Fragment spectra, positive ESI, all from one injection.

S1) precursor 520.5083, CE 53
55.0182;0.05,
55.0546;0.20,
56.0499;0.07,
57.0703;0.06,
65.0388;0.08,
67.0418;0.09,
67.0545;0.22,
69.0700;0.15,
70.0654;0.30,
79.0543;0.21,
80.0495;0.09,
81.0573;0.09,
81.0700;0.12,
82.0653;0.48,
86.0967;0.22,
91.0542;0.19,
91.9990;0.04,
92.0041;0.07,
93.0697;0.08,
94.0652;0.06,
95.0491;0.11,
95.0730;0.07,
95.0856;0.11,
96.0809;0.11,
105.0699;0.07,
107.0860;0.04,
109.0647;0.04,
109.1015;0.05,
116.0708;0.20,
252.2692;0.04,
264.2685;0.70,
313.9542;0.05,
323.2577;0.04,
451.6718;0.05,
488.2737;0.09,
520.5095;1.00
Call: Ion formula probably C34H66NO2+. Retention 59 s.
Peak assignments: m/z 55.0182 C3H3O+ | m/z 55.0546 C4H7+ | m/z 56.0499 C3H6N+ | m/z 57.0703 C4H9+ | m/z 65.0388 C5H5+ | m/z 67.0545 C5H7+ | m/z 69.0700 C5H9+ | m/z 70.0654 C4H8N+ | m/z 79.0543 C6H7+ | m/z 80.0495 C5H6N+ | m/z 81.0700 C6H9+ | m/z 82.0653 C5H8N+ | m/z 86.0967 C5H12N+ | m/z 91.0542 C7H7+ | m/z 93.0697 C7H9+ | m/z 94.0652 C6H8N+ | m/z 95.0491 C6H7O+ | m/z 95.0856 C7H11+ | m/z 96.0809 C6H10N+ | m/z 105.0699 C8H9+ | m/z 107.0860 C8H11+ | m/z 109.0647 C7H9O+ | m/z 109.1015 C8H13+ | m/z 116.0708 C5H10NO2+ | m/z 252.2692 C17H34N+ | m/z 264.2685 C18H34N+ | m/z 520.5095 C34H66NO2+ precursor

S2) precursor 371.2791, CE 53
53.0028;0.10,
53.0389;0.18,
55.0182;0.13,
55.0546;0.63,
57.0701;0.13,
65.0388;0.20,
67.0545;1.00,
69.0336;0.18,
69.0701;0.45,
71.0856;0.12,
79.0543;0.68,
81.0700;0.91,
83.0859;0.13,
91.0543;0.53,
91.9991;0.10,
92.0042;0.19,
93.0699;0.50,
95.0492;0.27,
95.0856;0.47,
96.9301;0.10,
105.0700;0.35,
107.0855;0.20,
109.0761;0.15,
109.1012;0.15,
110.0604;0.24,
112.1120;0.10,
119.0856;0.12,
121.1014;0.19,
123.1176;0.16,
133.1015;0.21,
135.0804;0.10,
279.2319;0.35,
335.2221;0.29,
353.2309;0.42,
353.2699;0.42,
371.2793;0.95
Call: Tentatively the lipid MG 18:2;O (C21H38O5, [M+H]+). Retention 59 s.
Peak assignments: m/z 53.0028 C3HO+ | m/z 53.0389 C4H5+ | m/z 55.0182 C3H3O+ | m/z 55.0546 C4H7+ | m/z 57.0701 C4H9+ | m/z 65.0388 C5H5+ | m/z 67.0545 C5H7+ | m/z 69.0336 C4H5O+ | m/z 69.0701 C5H9+ | m/z 71.0856 C5H11+ | m/z 79.0543 C6H7+ | m/z 81.0700 C6H9+ | m/z 83.0859 C6H11+ | m/z 91.0543 C7H7+ | m/z 93.0699 C7H9+ | m/z 95.0492 C6H7O+ | m/z 95.0856 C7H11+ | m/z 105.0700 C8H9+ | m/z 107.0855 C8H11+ | m/z 109.1012 C8H13+ | m/z 119.0856 C9H11+ | m/z 121.1014 C9H13+ | m/z 123.1176 C9H15+ | m/z 133.1015 C10H13+ | m/z 135.0804 C9H11O+ | m/z 279.2319 C18H31O2+ (C3H8O3 lost) | m/z 353.2699 C21H37O4+ (H2O lost) | m/z 371.2793 C21H39O5+ precursor

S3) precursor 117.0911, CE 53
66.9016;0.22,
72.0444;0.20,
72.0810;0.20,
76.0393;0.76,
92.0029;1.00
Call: Ion formula probably C6H13O2+. Much of the strong signal is not assigned to this ion. Retention 62 s.

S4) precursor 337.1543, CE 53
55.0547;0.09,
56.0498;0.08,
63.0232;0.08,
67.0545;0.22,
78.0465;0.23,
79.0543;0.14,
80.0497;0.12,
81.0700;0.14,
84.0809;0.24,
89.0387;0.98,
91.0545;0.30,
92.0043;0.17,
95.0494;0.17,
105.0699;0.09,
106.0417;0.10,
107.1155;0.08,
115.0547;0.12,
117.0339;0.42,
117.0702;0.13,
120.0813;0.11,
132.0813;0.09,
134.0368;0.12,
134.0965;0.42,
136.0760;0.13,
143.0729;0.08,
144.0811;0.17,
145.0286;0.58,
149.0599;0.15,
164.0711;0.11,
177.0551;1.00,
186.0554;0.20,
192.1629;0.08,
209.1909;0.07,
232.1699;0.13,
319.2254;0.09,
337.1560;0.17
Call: Tentatively COc1cc(C=CC(=O)NCCc2c[nH]c3ccccc23)ccc1O (C20H20N2O3, [M+H]+). Retention 79 s.
Peak assignments: m/z 55.0547 C4H7+ | m/z 56.0498 C3H6N+ | m/z 63.0232 C5H3+ | m/z 67.0545 C5H7+ | m/z 78.0465 C6H6+• | m/z 79.0543 C6H7+ | m/z 80.0497 C5H6N+ | m/z 81.0700 C6H9+ | m/z 84.0809 C5H10N+ | m/z 89.0387 C7H5+ | m/z 91.0545 C7H7+ | m/z 95.0494 C6H7O+ | m/z 105.0699 C8H9+ | m/z 115.0547 C9H7+ | m/z 117.0339 C8H5O+ | m/z 117.0702 C9H9+ | m/z 120.0813 C8H10N+ | m/z 132.0813 C9H10N+ | m/z 134.0368 C8H6O2+• | m/z 134.0965 C9H12N+ | m/z 136.0760 C8H10NO+ | m/z 144.0811 C10H10N+ | m/z 145.0286 C9H5O2+ | m/z 149.0599 C9H9O2+ | m/z 164.0711 C9H10NO2+ | m/z 177.0551 C10H9O3+ | m/z 186.0554 C11H8NO2+ | m/z 337.1560 C20H21N2O3+ precursor
Possible structures for C20H20N2O3 [M+H]+ (probability): COc1cc(C=CC(=O)NCCc2c[nH]c3ccccc23)ccc1O 0.67 | none of these 0.33

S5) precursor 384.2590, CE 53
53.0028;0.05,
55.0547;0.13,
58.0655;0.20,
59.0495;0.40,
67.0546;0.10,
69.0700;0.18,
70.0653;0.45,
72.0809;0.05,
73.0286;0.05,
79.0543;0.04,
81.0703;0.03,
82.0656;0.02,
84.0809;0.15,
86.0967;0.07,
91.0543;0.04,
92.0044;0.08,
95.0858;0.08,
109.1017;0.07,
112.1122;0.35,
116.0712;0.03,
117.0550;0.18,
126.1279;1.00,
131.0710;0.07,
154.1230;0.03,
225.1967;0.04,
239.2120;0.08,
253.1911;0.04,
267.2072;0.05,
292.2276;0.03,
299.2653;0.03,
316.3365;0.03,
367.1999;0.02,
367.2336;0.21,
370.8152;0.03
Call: Mass differences fit NH3 to 367.2336. Candidate ion formulas, none certain: C17H38NO8+ (84% of fragment height). Assuming C17H38NO8+: fragments: 367.2336 C17H35O8+, 131.0710 C6H11O3+, 117.0550 C5H9O3+, 109.1017 C8H13+, 95.0858 C7H11+, 73.0286 C3H5O2+, 69.0700 C5H9+, 67.0546 C5H7+, 59.0495 C3H7O+, 55.0547 C4H7+, 53.0028 C3HO+. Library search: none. Retention 80 s.

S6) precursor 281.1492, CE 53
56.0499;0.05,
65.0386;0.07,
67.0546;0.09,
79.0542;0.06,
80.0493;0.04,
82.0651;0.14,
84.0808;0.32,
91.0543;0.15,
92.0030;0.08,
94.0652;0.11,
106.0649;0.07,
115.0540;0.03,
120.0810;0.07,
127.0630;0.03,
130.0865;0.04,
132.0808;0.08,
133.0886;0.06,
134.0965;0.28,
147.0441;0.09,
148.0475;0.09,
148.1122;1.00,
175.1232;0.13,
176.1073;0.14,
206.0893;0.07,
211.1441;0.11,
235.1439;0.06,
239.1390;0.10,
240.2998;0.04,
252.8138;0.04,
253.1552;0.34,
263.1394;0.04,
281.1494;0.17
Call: C14H21N2O4+; most likely C14H20N2O4 as [M+H]+. No structure assigned. This scan alone may not settle the call. Retention 82 s.
Peak assignments: m/z 56.0499 C3H6N+ | m/z 65.0386 C5H5+ | m/z 67.0546 C5H7+ | m/z 79.0542 C6H7+ | m/z 80.0493 C5H6N+ | m/z 82.0651 C5H8N+ | m/z 84.0808 C5H10N+ | m/z 91.0543 C7H7+ | m/z 94.0652 C6H8N+ | m/z 106.0649 C7H8N+ | m/z 120.0810 C8H10N+ | m/z 130.0865 C6H12NO2+ | m/z 132.0808 C9H10N+ | m/z 134.0965 C9H12N+ | m/z 147.0441 C9H7O2+ | m/z 148.1122 C10H14N+ | m/z 175.1232 C11H15N2+ | m/z 176.1073 C11H14NO+ | m/z 211.1441 C11H19N2O2+ (C3H2O2 lost) | m/z 235.1439 C13H19N2O2+ (CH2O2 lost) | m/z 239.1390 C12H19N2O3+ (C2H2O lost) | m/z 253.1552 C13H21N2O3+ (CO lost) | m/z 281.1494 C14H21N2O4+ precursor
Possible structures for C14H20N2O4 [M+H]+ (probability): CC(=O)NC(CCCCn1c(C)ccc1C=O)C(=O)O (in silico) 0.12 | none of these 0.88

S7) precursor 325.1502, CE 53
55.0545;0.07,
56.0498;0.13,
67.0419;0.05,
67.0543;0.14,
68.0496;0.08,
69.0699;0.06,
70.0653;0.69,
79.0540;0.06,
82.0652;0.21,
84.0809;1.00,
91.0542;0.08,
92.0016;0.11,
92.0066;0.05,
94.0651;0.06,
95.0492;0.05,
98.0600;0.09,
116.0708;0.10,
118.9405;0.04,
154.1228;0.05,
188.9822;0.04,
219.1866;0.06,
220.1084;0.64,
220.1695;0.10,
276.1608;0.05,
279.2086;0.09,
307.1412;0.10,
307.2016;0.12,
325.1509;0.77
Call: Mass differences fit H2O to 307.1412. Candidate ion formulas, none certain: C14H21N4O5+ (80% of fragment height). Top candidate: [M+H]+ of C14H20N4O5. Assuming C14H21N4O5+: fragments: 307.1412 C14H19N4O4+, 220.1084 C11H14N3O2+, 154.1228 C9H16NO+, 116.0708 C5H10NO2+, 98.0600 C5H8NO+, 95.0492 C6H7O+, 94.0651 C6H8N+, 91.0542 C7H7+, 84.0809 C5H10N+, 82.0652 C5H8N+, 79.0540 C6H7+, 70.0653 C4H8N+, 69.0699 C5H9+, 68.0496 C4H6N+, 67.0543 C5H7+, 56.0498 C3H6N+, 55.0545 C4H7+. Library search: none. Retention 83 s.

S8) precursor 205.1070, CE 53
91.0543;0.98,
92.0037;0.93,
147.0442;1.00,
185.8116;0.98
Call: Ion formula C9H17O5+; adduct and structure open. This scan alone may not settle the call. Much of the strong signal is not assigned to this ion. Retention 85 s.

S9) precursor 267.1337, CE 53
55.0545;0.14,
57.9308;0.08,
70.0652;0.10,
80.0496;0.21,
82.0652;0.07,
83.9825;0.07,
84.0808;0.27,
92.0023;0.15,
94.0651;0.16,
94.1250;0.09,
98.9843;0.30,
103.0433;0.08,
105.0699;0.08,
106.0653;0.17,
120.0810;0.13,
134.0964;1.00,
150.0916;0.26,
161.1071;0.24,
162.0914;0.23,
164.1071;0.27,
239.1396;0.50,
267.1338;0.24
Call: Ion formula probably C13H19N2O4+. Retention 86 s.
Peak assignments: m/z 55.0545 C4H7+ | m/z 70.0652 C4H8N+ | m/z 80.0496 C5H6N+ | m/z 82.0652 C5H8N+ | m/z 84.0808 C5H10N+ | m/z 94.0651 C6H8N+ | m/z 105.0699 C8H9+ | m/z 106.0653 C7H8N+ | m/z 120.0810 C8H10N+ | m/z 134.0964 C9H12N+ | m/z 150.0916 C9H12NO+ | m/z 161.1071 C10H13N2+ | m/z 162.0914 C10H12NO+ | m/z 164.1071 C10H14NO+ | m/z 239.1396 C12H19N2O3+ (CO lost) | m/z 267.1338 C13H19N2O4+ precursor
Possible structures for C13H18N2O4 [M+H]+ (probability): CC(=O)NC(CCCCn1cccc1C=O)C(=O)O (in silico) 0.20 | none of these 0.80

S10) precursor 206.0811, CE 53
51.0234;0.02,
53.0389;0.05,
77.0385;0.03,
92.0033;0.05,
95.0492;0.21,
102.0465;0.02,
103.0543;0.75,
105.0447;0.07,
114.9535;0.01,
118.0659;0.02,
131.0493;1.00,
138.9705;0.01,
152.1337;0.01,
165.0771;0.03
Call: Ion formula probably C11H12NO3+. The call may need more than this one scan. Retention 89 s.
Peak assignments: m/z 53.0389 C4H5+ | m/z 95.0492 C6H7O+ | m/z 103.0543 C8H7+ | m/z 131.0493 C9H7O+ (C2H5NO2 lost)

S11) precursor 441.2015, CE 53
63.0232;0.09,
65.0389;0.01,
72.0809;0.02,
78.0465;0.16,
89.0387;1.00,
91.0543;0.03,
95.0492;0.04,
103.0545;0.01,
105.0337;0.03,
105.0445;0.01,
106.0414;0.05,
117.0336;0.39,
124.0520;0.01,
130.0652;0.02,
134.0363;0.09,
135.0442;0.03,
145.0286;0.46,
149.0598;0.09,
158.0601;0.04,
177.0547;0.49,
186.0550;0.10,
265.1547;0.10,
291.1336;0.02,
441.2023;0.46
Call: [M+H]+ of C24H28N2O6, probably Diferuloyl putrescine, COc1cc(C=CC(=O)NCCCCNC(=O)C=Cc2ccc(O)c(OC)c2)ccc1O. Likely class: Cinnamic acids and derivatives. Retention 89 s.
Peak assignments: m/z 63.0232 C5H3+ | m/z 78.0465 C6H6+• | m/z 89.0387 C7H5+ | m/z 117.0336 C8H5O+ | m/z 145.0286 C9H5O2+ | m/z 149.0598 C9H9O2+ (*C=Cc1ccc(O)c(OC)c1) | m/z 177.0547 C10H9O3+ feruloyl acylium | m/z 186.0550 C11H8NO2+ | m/z 265.1547 C14H21N2O3+ (*NCCCCNC(=O)C=Cc1ccc(O)c(OC)c1) | m/z 441.2023 C24H29N2O6+ precursor
Possible structures for C24H28N2O6 [M+H]+ (probability): Diferuloyl putrescine, COc1cc(C=CC(=O)NCCCCNC(=O)C=Cc2ccc(O)c(OC)c2)ccc1O 0.73 | COc1ccc(C=CC(=O)NCCCCNC(=O)C=Cc2ccc(O)c(OC)c2)cc1O (in silico) 0.03 | none of these 0.24

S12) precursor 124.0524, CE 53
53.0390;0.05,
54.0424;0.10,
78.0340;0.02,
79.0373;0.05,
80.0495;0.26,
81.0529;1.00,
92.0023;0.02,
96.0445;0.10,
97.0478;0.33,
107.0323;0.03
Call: Low-mass fragments fit 96.0445 C5H6NO+, 80.0495 C5H6N+, 53.0390 C4H5+. Formula: undetermined. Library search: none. The spectrum may be mixed. Retention 92 s.

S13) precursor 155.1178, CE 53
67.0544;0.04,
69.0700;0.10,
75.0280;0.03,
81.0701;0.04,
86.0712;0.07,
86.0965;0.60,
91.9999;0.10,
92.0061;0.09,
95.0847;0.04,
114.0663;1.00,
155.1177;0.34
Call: Ion formula C8H15N2O+; adduct and structure open. Another ion of the same compound would help confirm this. Much of the strong signal is not assigned to this ion. Retention 125 s.

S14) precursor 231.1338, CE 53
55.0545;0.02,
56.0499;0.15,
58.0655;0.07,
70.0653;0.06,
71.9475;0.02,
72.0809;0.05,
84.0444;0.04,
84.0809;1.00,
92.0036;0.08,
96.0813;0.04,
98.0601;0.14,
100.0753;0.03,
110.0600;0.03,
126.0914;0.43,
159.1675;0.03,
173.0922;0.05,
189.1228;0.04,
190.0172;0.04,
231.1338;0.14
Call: [M+H]+ of C10H18N2O4, probably N,N'-Diacetyl-lysine, CC(=O)NCCCCC(NC(C)=O)C(=O)O. Retention 135 s.
Peak assignments: m/z 56.0499 C3H6N+ | m/z 58.0655 C3H8N+ | m/z 70.0653 C4H8N+ | m/z 72.0809 C4H10N+ | m/z 84.0444 C4H6NO+ | m/z 84.0809 C5H10N+ | m/z 98.0601 C5H8NO+ | m/z 126.0914 C7H12NO+ | m/z 173.0922 C7H13N2O3+ (C3H6O lost) | m/z 189.1228 C8H17N2O3+ (C2H2O lost) | m/z 231.1338 C10H19N2O4+ precursor
Possible structures for C10H18N2O4 [M+H]+ (probability): N,N'-Diacetyl-lysine, CC(=O)NCCCCC(NC(C)=O)C(=O)O 0.75 | none of these 0.25

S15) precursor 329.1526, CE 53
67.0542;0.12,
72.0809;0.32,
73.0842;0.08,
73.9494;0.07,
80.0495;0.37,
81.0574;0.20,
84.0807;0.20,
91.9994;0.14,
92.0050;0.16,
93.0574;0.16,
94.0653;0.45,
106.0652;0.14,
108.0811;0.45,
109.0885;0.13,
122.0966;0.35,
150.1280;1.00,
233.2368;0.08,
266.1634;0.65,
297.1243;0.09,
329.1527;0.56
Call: Candidate ion formulas, none certain: C15H25N2O4S+ (79% of fragment height). Top candidate: [M+H]+ of C15H24N2O4S. Assuming C15H25N2O4S+: peaks explained: 150.1280 C10H16N+, 122.0966 C8H12N+, 108.0811 C7H10N+, 106.0652 C7H8N+, 94.0653 C6H8N+, 84.0807 C5H10N+, 80.0495 C5H6N+, 72.0809 C4H10N+, 67.0542 C5H7+. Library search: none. Retention 138 s.

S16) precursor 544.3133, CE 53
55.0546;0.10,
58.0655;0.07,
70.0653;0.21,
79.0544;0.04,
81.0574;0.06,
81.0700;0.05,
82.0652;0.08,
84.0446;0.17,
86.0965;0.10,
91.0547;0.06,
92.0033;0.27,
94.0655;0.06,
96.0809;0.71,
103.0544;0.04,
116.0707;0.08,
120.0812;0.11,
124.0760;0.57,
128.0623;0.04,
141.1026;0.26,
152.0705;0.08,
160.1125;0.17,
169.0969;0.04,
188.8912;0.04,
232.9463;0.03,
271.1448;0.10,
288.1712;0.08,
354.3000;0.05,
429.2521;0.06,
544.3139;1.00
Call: Low-mass fragments fit 169.0969 C8H13N2O2+, 160.1125 C11H14N+, 152.0705 C8H10NO2+, 141.1026 C7H13N2O+, 124.0760 C7H10NO+, 120.0812 C8H10N+, 116.0707 C5H10NO2+, 103.0544 C8H7+, 96.0809 C6H10N+, 94.0655 C6H8N+, 91.0547 C7H7+, 86.0965 C5H12N+, 84.0446 C4H6NO+, 82.0652 C5H8N+, 81.0700 C6H9+, 79.0544 C6H7+, 70.0653 C4H8N+, 58.0655 C3H8N+, 55.0546 C4H7+. Possible markers: 84.0446 (glutamate or glutamine fragment), 70.0653 (proline immonium). Formula: undetermined. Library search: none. Retention 145 s.

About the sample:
Organism or sample type: Mus musculus
Instrument: Thermo Q Exactive Orbitrap
Preparation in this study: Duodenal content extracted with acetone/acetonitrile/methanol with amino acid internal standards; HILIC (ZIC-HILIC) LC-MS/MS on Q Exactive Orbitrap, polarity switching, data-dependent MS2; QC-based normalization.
This injection: treatment: vehicle (saline); time: 4 h after injection; material: duodenum intestinal content; treatment group: Vehicle; chromatography: HILIC; Merck SeQuant ZIC-HILIC (150 x 2.1 mm, 5 µm)
Dataset: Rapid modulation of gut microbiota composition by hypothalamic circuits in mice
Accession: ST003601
